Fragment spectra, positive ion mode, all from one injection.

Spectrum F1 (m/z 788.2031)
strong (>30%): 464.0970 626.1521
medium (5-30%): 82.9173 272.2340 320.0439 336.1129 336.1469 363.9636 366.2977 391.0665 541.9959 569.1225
Tentative composition C36H38NO19+. tR 3.9 min.
Fragment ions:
- 626.1521: C30H28NO14+
- 464.0970: C24H18NO9+
- 391.0665: C18H15O10+
- 363.9636: C6H6NO17+
- 336.1129: C9H22NO12+

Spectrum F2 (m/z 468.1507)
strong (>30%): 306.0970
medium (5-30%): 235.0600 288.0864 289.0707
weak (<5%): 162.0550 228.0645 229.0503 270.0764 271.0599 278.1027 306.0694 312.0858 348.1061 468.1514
Tentative composition C21H26NO11+. tR 2.3 min.
Fragment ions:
- 468.1514: precursor
- 306.0970: C15H16NO6+
- 289.0707: C15H13O6+
- 288.0864: C15H14NO5+
- 271.0599: C15H11O5+
- 235.0600: C12H11O5+

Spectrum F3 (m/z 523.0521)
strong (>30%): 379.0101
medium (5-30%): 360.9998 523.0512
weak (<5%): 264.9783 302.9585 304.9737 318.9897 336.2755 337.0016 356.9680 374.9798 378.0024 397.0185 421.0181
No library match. Ranked ion formulas (unconfirmed): C20H20NaO13S+ (score 0.45, explains 88%). Precursor loses C6H10O5 to 360.9998. tR 2.4 min.

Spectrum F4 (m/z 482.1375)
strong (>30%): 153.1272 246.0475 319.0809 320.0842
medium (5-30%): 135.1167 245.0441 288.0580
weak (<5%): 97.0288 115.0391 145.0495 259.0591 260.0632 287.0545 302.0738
C22H25O12+; most likely C22H24O12 as [M+H]+. No structure assigned. What was isolated is the M+1 isotope of that ion. tR 4.6 min.

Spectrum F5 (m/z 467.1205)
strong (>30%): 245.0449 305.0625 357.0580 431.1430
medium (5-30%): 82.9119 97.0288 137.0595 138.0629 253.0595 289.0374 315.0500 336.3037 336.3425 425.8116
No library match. Formula: undetermined. Precursor loses HCl to 431.1430. Fragments with one fitting formula: 97.0288 C5H5O2+. tR 1.9 min.

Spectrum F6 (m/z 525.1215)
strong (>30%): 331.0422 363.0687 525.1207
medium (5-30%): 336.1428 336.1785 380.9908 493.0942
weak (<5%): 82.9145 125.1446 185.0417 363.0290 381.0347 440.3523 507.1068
Tentative composition C21H26NaO14+. tR 3.6 min.
Fragment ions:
- 525.1207: precursor
- 493.0942: C20H22NaO13+ loss of CH4O
- 363.0687: C15H16NaO9+
- 331.0422: C14H12NaO8+
- 185.0417: C6H10NaO5+

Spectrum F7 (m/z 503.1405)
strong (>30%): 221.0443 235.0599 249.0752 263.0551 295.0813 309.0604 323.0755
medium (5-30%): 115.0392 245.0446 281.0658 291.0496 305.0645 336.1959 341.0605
C21H27O14+; most likely C21H26O14 as [M+H]+. No structure assigned. tR 4.0 min.
Fragment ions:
- 323.0755: C15H15O8+
- 309.0604: C14H13O8+
- 305.0645: C15H13O7+
- 295.0813: C14H15O7+
- 291.0496: C14H11O7+
- 281.0658: C13H13O7+
- 263.0551: C13H11O6+
- 249.0752: C13H13O5+
- 245.0446: C13H9O5+
- 235.0599: C12H11O5+
- 221.0443: C11H9O5+
- 115.0392: C5H7O3+

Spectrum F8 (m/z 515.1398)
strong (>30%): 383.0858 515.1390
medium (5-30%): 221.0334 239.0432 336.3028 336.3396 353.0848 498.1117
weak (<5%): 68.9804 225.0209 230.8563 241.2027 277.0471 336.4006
Tentative composition C22H27O14+. Another ion of the same compound would help confirm this. Some main peaks are unassigned, so the spectrum may be mixed. tR 1.8 min.

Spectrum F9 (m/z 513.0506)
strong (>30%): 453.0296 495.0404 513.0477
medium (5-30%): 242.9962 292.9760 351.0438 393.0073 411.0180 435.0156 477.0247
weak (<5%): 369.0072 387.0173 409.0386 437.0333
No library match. Formula: undetermined. Precursor loses H2O to 495.0404, C2H4O2 to 453.0296. tR 2.4 min.

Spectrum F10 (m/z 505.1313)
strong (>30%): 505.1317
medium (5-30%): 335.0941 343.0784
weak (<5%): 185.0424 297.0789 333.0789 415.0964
Tentative composition C22H26NaO12+. tR 3.5 min.
Fragment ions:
- 505.1317: precursor
- 343.0784: C16H16NaO7+
- 335.0941: C11H20NaO10+
- 185.0424: C6H10NaO5+

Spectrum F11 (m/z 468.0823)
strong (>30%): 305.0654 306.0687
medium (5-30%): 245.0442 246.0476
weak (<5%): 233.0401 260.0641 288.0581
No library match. Formula: undetermined. tR 3.5 min.

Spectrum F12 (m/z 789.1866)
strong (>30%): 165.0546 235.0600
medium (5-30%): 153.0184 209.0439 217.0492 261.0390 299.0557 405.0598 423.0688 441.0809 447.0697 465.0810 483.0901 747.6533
Tentative composition C36H37O20+. tR 4.4 min.
Fragment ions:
- 465.0810: C24H17O10+
- 447.0697: C24H15O9+
- 441.0809: C22H17O10+
- 405.0598: C22H13O8+
- 299.0557: C16H11O6+
- 261.0390: C13H9O6+
- 235.0600: C12H11O5+
- 217.0492: C12H9O4+
- 209.0439: C10H9O5+
- 165.0546: C9H9O3+
- 153.0184: C7H5O4+

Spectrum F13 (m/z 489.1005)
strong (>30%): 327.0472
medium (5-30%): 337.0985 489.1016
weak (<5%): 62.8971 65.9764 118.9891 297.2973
Tentative composition C21H22NaO12+. tR 3.9 min.
Fragment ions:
- 489.1016: precursor
- 327.0472: C15H12NaO7+
Possible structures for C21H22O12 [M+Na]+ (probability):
- O=C(O)CCC12CC(=O)C(=O)C=C1c1c(OC3OC(CO)C(O)C(O)C3O)cc(O)cc1O2 0.11
- other 0.89

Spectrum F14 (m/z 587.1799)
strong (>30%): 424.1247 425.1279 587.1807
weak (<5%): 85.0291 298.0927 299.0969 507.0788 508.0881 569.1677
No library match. Ranked ion formulas (unconfirmed): C24H29F2N4O11+ (score 0.14, explains 91%). Precursor loses C6H10O5 to 425.1279. tR 1.9 min.

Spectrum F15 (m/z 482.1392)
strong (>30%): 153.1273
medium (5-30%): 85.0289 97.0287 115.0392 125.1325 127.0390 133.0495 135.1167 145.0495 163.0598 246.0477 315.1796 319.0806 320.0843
Tentative composition C22H25O12+. What was isolated is the M+1 isotope of that ion. tR 4.2 min.

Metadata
Source: Malus domestica
Instrument: Orbitrap Fusion
Sample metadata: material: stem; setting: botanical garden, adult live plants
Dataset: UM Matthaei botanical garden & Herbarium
